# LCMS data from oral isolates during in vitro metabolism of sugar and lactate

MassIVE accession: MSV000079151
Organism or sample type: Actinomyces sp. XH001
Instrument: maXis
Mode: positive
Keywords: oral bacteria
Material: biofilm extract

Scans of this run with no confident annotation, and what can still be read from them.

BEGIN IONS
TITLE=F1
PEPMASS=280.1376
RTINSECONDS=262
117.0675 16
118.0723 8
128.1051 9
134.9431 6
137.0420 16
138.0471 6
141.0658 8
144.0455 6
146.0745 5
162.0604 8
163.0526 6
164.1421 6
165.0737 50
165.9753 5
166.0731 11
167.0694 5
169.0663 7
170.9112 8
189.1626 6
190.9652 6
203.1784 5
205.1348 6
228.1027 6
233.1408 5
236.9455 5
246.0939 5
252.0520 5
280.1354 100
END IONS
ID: Likely 2-Methyl-4'-(methylthio)-2-morpholinopropiophenone, CSc1ccc(C(=O)C(C)(C)N2CCOCC2)cc1 (C15H21NO2S, [M+H]+).
Annotated peaks: 128.1051 C7H14NO+ (*C(C)(C)N1CCOCC1); 137.0420 C8H9S+; 144.0455 C9H6NO+; 164.1421 C11H18N+; 165.0737 C10H13S+; 189.1626 C14H21+ (loss of CHNO2S); 228.1027 C11H18NO2S+ (loss of C4H4); 246.0939 C14H16NOS+ (loss of CH6O); 280.1354 C15H22NO2S+ (precursor)
Chance of each structure for C15H21NO2S [M+H]+: 2-Methyl-4'-(methylthio)-2-morpholinopropiophenone, CSc1ccc(C(=O)C(C)(C)N2CCOCC2)cc1: 0.83; something else: 0.17

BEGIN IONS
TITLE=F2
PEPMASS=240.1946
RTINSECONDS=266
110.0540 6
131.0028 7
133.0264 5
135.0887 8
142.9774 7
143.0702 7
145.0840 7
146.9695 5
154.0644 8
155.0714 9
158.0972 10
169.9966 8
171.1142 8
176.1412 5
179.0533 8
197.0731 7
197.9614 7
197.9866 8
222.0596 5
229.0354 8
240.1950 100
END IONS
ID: Best ion formula, uncertain: C12H27NNaO2+. Another ion of the same compound would help confirm this.

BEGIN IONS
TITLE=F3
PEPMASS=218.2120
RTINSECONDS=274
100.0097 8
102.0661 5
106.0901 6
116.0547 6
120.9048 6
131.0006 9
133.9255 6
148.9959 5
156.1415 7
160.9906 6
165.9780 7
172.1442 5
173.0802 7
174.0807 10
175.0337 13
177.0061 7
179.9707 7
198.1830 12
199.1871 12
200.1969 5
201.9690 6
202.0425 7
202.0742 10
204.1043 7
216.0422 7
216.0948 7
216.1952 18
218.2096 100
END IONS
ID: Best ion formula, uncertain: C12H28NO2+.

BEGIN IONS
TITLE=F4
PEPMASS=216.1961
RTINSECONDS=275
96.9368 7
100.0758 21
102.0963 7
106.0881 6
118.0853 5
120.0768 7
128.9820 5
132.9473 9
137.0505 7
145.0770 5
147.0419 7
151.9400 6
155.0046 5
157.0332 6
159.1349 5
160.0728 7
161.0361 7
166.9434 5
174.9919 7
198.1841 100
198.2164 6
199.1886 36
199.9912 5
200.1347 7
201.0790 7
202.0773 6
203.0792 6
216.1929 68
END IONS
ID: Best ion formula, uncertain: C12H26NO2+.
Annotated peaks: 100.0758 C5H10NO+; 118.0853 C5H12NO2+ (loss of C7H14); 198.1841 C12H24NO+ (loss of H2O); 216.1929 C12H26NO2+ (precursor)

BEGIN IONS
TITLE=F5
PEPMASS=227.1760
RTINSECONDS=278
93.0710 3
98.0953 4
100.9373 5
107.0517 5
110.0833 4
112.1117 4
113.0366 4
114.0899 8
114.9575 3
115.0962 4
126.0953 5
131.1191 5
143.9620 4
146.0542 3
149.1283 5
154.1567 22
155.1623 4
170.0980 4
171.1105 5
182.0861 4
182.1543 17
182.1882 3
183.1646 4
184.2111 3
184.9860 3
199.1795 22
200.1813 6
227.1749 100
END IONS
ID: Best ion formula, uncertain: C12H23N2O2+.

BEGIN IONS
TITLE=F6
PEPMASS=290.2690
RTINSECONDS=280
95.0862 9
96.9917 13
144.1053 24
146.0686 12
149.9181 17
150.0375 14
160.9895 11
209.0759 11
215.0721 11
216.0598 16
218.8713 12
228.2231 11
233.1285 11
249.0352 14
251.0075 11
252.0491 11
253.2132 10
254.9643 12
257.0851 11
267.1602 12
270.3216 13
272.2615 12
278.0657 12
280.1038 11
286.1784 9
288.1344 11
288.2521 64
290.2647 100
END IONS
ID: Best ion formula, uncertain: C16H36NO3+. A better scan would help confirm this. Much of the strong signal is not assigned to this ion.

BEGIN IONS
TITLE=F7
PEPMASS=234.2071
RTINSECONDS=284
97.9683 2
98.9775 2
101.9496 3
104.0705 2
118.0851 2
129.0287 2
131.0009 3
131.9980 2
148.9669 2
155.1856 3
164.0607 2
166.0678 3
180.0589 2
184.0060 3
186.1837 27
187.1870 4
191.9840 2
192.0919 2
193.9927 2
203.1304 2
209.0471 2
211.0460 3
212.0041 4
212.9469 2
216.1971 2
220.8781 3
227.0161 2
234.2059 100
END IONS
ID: Best ion formula, uncertain: C12H28NO3+.
Annotated peaks: 104.0705 C4H10NO2+; 118.0851 C5H12NO2+; 186.1837 C11H24NO+ (loss of CH4O2); 216.1971 C12H26NO2+ (loss of H2O); 234.2059 C12H28NO3+ (precursor)

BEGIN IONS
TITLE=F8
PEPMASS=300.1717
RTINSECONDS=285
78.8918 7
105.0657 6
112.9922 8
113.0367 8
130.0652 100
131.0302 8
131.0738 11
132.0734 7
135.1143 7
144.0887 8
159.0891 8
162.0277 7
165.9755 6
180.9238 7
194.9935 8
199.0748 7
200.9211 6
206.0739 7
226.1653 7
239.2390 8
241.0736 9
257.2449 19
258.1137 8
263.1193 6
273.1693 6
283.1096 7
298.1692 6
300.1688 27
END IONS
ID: Ion C17H22N3O2+, likely [M+H]+ of C17H21N3O2; structure open.
Annotated peaks: 105.0657 C3H9N2O2+; 113.0367 C9H5+; 130.0652 C9H8N+; 135.1143 C5H15N2O2+; 162.0277 C7H4N3O2+; 199.0748 C13H11O2+; 300.1688 C17H22N3O2+ (precursor)

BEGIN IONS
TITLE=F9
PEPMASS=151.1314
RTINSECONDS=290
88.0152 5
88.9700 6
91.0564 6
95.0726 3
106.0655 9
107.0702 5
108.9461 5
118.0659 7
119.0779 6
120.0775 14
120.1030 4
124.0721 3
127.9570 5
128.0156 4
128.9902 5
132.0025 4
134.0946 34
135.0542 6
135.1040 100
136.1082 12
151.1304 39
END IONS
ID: Best ion formula, uncertain: C10H16N+. The selected precursor is its M+1 isotope peak.

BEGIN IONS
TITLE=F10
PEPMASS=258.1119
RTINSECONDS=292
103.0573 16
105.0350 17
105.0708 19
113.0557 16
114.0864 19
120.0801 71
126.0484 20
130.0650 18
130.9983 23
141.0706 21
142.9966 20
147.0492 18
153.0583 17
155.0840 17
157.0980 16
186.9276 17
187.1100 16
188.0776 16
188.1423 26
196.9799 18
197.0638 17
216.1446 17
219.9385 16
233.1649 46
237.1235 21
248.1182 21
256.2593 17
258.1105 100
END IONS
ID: Best ion formula, uncertain: C15H16NO3+. A better scan would help confirm this. Much of the strong signal is not assigned to this ion.

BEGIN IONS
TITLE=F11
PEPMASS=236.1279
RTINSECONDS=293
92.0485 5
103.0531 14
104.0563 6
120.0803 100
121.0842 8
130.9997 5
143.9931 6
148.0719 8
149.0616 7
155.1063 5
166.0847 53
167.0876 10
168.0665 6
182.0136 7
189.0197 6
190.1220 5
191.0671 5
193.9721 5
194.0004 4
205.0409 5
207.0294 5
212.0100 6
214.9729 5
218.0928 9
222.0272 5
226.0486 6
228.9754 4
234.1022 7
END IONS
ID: [M+H]+ of C13H17NO3; a weak lead is Phe-C4:0, CCCC(=O)NC(Cc1ccccc1)C(=O)O or something close to it. Class: Carboxylic acids and derivatives.
Annotated peaks: 92.0485 C6H6N+; 103.0531 C8H7+; 120.0803 C8H10N+; 155.1063 C9H15O2+ (loss of C4H3NO); 166.0847 C9H12NO2+ (loss of C4H6O); 168.0665 C8H10NO3+ (loss of C5H8); 190.1220 C12H16NO+ (loss of CH2O2)
Chance of each structure for C13H17NO3 [M+H]+: Phe-C4:0, CCCC(=O)NC(Cc1ccccc1)C(=O)O: 0.43; 2-(2-methylpropanoylamino)-3-phenylpropanoic acid, CC(C)C(=O)NC(Cc1ccccc1)C(=O)O: 0.09; something else: 0.48

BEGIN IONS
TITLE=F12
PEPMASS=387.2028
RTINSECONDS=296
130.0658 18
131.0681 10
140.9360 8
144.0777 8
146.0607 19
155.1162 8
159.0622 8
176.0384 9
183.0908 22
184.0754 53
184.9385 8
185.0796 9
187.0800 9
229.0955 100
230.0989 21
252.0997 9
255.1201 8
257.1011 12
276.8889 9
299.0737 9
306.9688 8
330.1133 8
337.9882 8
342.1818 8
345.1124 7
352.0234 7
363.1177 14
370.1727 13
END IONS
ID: Precursor loses NH3 to 370.1727. Tentative formulas, best first: C20H27N4O4+ 0.41.

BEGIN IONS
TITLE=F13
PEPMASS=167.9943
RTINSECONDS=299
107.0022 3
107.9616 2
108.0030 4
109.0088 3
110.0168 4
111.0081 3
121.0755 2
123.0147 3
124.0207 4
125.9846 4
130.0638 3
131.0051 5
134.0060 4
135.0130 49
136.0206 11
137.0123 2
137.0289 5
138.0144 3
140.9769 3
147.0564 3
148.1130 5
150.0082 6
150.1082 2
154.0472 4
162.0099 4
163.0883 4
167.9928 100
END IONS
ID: Tentatively 2-Mercaptobenzothiazole, Sc1nc2ccccc2s1 (C7H5NS2, [M+H]+). Class: Benzothiazoles.
Annotated peaks: 109.0088 C6H5S+ (loss of CHNS); 124.0207 C6H6NS+ (loss of CS); 134.0060 C7H4NS+ (loss of H2S); 136.0206 C7H6NS+ (loss of S); 167.9928 C7H6NS2+ (precursor)
Chance of each structure for C7H5NS2 [M+H]+: 2-Mercaptobenzothiazole, Sc1nc2ccccc2s1: 0.61; something else: 0.39

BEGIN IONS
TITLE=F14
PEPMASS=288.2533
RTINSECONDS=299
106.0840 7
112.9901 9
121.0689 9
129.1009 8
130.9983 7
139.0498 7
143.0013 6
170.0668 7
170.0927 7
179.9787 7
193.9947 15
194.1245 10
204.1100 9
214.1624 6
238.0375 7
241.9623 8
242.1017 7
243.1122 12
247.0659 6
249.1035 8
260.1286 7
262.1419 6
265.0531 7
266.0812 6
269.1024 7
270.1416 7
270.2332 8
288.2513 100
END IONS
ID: Best ion formula, uncertain: C16H34NO3+. A better scan would help confirm this.

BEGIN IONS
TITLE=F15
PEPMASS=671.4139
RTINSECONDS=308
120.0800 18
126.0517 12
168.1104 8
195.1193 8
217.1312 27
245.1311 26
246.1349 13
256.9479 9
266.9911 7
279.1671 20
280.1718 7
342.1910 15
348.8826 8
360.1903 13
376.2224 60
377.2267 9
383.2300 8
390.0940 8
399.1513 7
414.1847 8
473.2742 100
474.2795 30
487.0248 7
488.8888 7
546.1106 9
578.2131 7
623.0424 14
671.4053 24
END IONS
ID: Best ion formula, uncertain: C35H55N6O7+.
Annotated peaks: 120.0800 C8H10N+; 245.1311 C19H17+; 399.1513 C21H23N2O6+; 671.4053 C35H55N6O7+ (precursor)
Chance of each structure for C35H54N6O7 [M+H]+: CC(C)CC(NC(=O)C(Cc1ccccc1)NC(=O)C1CCCN1C(=O)C1CCCN1C(=O)C(NC(=O)C(N)C(C)C)C(C)C)C(=O)O: 0.20; something else: 0.80

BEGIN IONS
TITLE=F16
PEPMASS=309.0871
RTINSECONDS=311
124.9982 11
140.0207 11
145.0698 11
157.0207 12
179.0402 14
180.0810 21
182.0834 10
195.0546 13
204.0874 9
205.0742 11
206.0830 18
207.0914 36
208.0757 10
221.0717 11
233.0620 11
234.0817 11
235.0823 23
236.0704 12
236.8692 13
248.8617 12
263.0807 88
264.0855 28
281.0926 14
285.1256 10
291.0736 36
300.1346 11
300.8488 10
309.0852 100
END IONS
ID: Best ion formula, uncertain: C17H13N2O4+.
Annotated peaks: 124.9982 C4HN2O3+; 180.0810 C13H10N+; 195.0546 C12H7N2O+; 205.0742 C14H9N2+; 207.0914 C14H11N2+; 208.0757 C14H10NO+; 221.0717 C14H9N2O+ (loss of C3H4O3); 236.0704 C15H10NO2+ (loss of C2H3NO2); 263.0807 C16H11N2O2+ (loss of CH2O2); 281.0926 C16H13N2O3+ (loss of CO); 291.0736 C17H11N2O3+ (loss of H2O); 309.0852 C17H13N2O4+ (precursor)
Chance of each structure for C17H12N2O4 [M+H]+: Flazin, O=C(O)c1cc2c([nH]c3ccccc32)c(-c2ccc(CO)o2)n1: 0.49; something else: 0.51

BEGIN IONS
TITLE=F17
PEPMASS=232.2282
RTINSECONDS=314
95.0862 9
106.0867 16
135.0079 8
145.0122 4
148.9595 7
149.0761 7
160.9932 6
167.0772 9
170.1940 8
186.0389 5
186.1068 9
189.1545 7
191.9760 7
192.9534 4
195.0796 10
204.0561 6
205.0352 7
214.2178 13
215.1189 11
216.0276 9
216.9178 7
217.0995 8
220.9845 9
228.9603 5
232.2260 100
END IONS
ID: Ion formula C13H30NO2+; adduct and structure open.

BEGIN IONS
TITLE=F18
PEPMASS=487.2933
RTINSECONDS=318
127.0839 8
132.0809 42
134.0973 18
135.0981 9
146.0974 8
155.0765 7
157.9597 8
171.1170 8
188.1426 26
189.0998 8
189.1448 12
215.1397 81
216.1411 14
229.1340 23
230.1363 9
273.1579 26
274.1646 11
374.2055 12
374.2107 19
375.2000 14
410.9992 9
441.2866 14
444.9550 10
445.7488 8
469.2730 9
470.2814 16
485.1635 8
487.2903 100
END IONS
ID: Ion C26H39N4O5+, likely [M+H]+ of C26H38N4O5; structure open. A better scan would help confirm this.
Annotated peaks: 132.0809 C9H10N+; 134.0973 C9H12N+; 146.0974 C10H12N+; 171.1170 C13H15+; 188.1426 C13H18N+; 215.1397 C10H19N2O3+; 229.1340 C14H17N2O+; 274.1646 C13H24NO5+; 374.2055 C20H28N3O4+; 375.2000 C19H27N4O4+; 441.2866 C25H37N4O3+ (loss of CH2O2); 487.2903 C26H39N4O5+ (precursor)

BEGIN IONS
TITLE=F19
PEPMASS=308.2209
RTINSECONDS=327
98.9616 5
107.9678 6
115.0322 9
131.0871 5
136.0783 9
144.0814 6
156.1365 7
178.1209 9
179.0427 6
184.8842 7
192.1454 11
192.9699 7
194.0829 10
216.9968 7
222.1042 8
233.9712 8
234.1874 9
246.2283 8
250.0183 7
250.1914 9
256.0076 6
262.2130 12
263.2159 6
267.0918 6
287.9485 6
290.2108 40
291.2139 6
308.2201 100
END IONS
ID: Best ion formula, uncertain: C18H30NO3+. A better scan would help confirm this.
